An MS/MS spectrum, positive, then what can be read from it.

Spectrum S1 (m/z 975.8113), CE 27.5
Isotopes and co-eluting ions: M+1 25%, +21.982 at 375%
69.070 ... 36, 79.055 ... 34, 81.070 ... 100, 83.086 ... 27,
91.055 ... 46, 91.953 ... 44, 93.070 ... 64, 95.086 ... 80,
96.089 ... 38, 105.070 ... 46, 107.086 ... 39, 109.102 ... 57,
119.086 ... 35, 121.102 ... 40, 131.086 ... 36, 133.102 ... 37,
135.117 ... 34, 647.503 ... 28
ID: Ion formula probably C62H107N2O6+. Another ion of the same compound would help confirm this. Retention time: 20.1 min.
Peaks:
m/z 69.070 C5H9+
m/z 79.055 C6H7+
m/z 81.070 C6H9+
m/z 83.086 C6H11+
m/z 91.055 C7H7+
m/z 93.070 C7H9+
m/z 95.086 C7H11+
m/z 105.070 C8H9+
m/z 107.086 C8H11+
m/z 109.102 C8H13+
m/z 119.086 C9H11+
m/z 121.102 C9H13+
m/z 131.086 C10H11+
m/z 133.102 C10H13+
m/z 135.117 C10H15+

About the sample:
Source: Mus musculus
MS platform: Thermo Q Exactive Orbitrap
Material: blood plasma
Medium: control diet
Treatment: dimethyl fumarate
Sample metadata: diet: ctrl; sample source: Plasma; chromatography: Reversed phase; Thermo Acclaim C30 (150 x 2.1mm,3um)
Title: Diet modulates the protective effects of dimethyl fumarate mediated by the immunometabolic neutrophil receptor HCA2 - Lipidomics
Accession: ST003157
